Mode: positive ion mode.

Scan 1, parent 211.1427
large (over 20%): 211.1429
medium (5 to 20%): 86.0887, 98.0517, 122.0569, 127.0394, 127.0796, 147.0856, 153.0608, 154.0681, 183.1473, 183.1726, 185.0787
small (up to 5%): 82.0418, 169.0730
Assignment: Best ion formula, uncertain: C11H19N2O2+. A better scan would help confirm this. Eluted at 523 s.

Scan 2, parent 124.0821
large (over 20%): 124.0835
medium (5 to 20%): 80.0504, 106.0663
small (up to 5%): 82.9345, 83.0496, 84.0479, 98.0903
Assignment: Not annotated. Eluted at 537 s.

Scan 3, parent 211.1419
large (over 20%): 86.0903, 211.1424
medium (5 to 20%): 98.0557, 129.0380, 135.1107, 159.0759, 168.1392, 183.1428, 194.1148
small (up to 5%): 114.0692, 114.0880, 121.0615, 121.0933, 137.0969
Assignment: Precursor loses NH3 to 194.1148. Eluted at 541 s.

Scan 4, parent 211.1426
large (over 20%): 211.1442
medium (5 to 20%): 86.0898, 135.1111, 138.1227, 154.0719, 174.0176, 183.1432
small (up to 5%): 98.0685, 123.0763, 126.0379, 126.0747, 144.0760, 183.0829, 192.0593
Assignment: Best ion formula, uncertain: C11H19N2O2+. A better scan would help confirm this. Eluted at 546 s.

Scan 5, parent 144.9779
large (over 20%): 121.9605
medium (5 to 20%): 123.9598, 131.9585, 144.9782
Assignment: Reads as inorganic or metal-containing ion. A better scan would help confirm this. Eluted at 548 s.

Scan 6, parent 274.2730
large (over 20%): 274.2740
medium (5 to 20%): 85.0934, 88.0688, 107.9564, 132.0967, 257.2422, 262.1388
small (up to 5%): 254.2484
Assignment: Best ion formula, uncertain: C16H36NO2+. A better scan would help confirm this. Eluted at 549 s.

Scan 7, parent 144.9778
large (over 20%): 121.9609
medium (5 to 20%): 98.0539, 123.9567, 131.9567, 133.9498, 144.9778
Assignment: Reads as inorganic or metal-containing ion. A better scan would help confirm this. Eluted at 549 s.

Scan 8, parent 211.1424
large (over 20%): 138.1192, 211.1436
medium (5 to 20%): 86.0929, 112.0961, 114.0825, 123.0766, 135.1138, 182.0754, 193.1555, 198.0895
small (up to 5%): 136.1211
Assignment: Best ion formula, uncertain: C11H19N2O2+. A better scan would help confirm this. Eluted at 553 s.

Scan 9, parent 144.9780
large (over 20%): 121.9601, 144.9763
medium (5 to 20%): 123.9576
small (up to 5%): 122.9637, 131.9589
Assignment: Reads as inorganic or metal-containing ion. Eluted at 553 s.

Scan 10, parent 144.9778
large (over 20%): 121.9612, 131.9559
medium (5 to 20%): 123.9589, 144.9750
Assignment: Reads as inorganic or metal-containing ion. A better scan would help confirm this. Eluted at 554 s.

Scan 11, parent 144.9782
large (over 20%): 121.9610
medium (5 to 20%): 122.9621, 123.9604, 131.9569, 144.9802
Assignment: Reads as inorganic or metal-containing ion. A better scan would help confirm this. Eluted at 555 s.

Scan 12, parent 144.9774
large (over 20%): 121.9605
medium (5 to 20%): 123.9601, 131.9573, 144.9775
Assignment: Reads as inorganic or metal-containing ion. Eluted at 557 s.

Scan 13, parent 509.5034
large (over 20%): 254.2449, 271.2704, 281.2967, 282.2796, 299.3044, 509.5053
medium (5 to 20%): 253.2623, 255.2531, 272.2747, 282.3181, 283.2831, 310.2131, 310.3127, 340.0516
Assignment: Composition C32H65N2O2+; not identified further. A better scan would help confirm this. Eluted at 558 s.

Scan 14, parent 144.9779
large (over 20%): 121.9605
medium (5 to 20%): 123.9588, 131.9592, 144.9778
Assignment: Reads as inorganic or metal-containing ion. Eluted at 561 s.

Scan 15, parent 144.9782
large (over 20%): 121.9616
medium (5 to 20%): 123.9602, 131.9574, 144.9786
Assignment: Reads as inorganic or metal-containing ion. A better scan would help confirm this. Eluted at 564 s.

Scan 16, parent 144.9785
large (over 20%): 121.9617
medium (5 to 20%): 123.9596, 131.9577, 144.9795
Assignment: Reads as inorganic or metal-containing ion. A better scan would help confirm this. Eluted at 568 s.

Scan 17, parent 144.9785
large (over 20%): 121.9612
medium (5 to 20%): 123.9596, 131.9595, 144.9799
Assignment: Reads as inorganic or metal-containing ion. A better scan would help confirm this. Eluted at 569 s.

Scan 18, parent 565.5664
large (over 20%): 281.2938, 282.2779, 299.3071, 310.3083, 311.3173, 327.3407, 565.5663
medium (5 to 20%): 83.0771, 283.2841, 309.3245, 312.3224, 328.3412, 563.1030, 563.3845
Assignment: Likely N-[2-(hexadecanoylamino)ethyl]octadecanamide, CCCCCCCCCCCCCCCCCC(=O)NCCNC(=O)CCCCCCCCCCCCCCC or a close isomer (C36H72N2O2, [M+H]+). Eluted at 570 s.
Chance of each structure for C36H72N2O2 [M+H]+: N-[2-(hexadecanoylamino)ethyl]octadecanamide, CCCCCCCCCCCCCCCCCC(=O)NCCNC(=O)CCCCCCCCCCCCCCC, p=71%; not listed, p=29%
Assigned peaks: 281.2938 C18H37N2+; 282.2779 C18H36NO+; 299.3071 C18H39N2O+; 309.3245 C20H41N2+; 310.3083 C20H40NO+; 565.5663 C36H73N2O2+ precursor

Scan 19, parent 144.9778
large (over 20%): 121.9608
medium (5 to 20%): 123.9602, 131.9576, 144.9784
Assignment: Reads as inorganic or metal-containing ion. Eluted at 580 s.

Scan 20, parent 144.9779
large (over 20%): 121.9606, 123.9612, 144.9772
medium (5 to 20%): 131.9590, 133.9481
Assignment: Reads as inorganic or metal-containing ion. A better scan would help confirm this. Eluted at 580 s.

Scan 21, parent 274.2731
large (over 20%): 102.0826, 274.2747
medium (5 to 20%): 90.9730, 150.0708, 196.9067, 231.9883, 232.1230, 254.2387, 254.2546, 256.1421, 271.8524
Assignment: Best ion formula, uncertain: C16H36NO2+. A better scan would help confirm this. Eluted at 581 s.

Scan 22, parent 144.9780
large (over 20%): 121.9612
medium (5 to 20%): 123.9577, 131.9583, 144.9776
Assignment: Reads as inorganic or metal-containing ion. A better scan would help confirm this. Eluted at 583 s.

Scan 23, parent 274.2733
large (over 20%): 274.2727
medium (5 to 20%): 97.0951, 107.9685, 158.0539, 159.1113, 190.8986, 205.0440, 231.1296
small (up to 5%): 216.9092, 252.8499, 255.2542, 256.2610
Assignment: Best ion formula, uncertain: C16H36NO2+. Eluted at 585 s.

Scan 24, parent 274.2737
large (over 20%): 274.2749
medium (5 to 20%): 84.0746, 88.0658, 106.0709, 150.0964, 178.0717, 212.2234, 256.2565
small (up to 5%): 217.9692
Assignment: Composition C16H36NO2+; not identified further. A better scan would help confirm this. Eluted at 586 s.

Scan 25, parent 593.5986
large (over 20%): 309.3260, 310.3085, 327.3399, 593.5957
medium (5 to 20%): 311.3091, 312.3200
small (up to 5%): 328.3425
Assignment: [M+H]+ of C38H76N2O2; a weak lead is CCCCCCCCCCCCCCCCCC(=O)NCCNC(=O)CCCCCCCCCCCCCCCCC or something close to it. A better scan would help confirm this. Eluted at 587 s.
Chance of each structure for C38H76N2O2 [M+H]+: CCCCCCCCCCCCCCCCCC(=O)NCCNC(=O)CCCCCCCCCCCCCCCCC, p=61%; not listed, p=39%
Assigned peaks: 309.3260 C20H41N2+; 310.3085 C20H40NO+; 593.5957 C38H77N2O2+ precursor

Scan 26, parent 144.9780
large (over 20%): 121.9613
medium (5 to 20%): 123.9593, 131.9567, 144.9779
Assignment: Reads as inorganic or metal-containing ion. Eluted at 587 s.

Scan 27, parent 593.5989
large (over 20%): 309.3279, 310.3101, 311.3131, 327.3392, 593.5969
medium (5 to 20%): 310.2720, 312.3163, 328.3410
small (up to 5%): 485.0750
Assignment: [M+H]+ of C38H76N2O2; a weak lead is CCCCCCCCCCCCCCCCCC(=O)NCCNC(=O)CCCCCCCCCCCCCCCCC or something close to it. A better scan would help confirm this. Eluted at 588 s.
Chance of each structure for C38H76N2O2 [M+H]+: CCCCCCCCCCCCCCCCCC(=O)NCCNC(=O)CCCCCCCCCCCCCCCCC, p=61%; not listed, p=39%
Assigned peaks: 309.3279 C20H41N2+; 310.2720 C19H36NO2+; 310.3101 C20H40NO+; 593.5969 C38H77N2O2+ precursor

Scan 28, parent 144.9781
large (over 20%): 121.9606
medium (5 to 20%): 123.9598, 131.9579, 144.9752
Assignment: Reads as inorganic or metal-containing ion. Eluted at 588 s.

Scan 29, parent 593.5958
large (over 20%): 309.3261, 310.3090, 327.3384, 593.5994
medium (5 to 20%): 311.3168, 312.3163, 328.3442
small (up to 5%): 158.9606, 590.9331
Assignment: Likely CCCCCCCCCCCCCCCCCC(=O)NCCNC(=O)CCCCCCCCCCCCCCCCC or a close isomer (C38H76N2O2, [M+H]+). Likely class: Fatty Acyls. Eluted at 590 s.
Chance of each structure for C38H76N2O2 [M+H]+: CCCCCCCCCCCCCCCCCC(=O)NCCNC(=O)CCCCCCCCCCCCCCCCC, p=73%; not listed, p=27%
Assigned peaks: 309.3261 C20H41N2+; 310.3090 C20H40NO+; 327.3384 C20H43N2O+; 593.5994 C38H77N2O2+ precursor

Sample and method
Organism listed for the study: Homo sapiens
Mass spectrometer: maXis
Study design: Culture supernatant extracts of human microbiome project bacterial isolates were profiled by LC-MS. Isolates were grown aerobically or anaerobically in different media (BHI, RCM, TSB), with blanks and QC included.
Material: culture supernatant
Setting: aerobic
Extract: SPE, 100% methanol elution
Method: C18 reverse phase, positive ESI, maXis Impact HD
Medium: tryptic soy broth
Study: HMP cultures full set
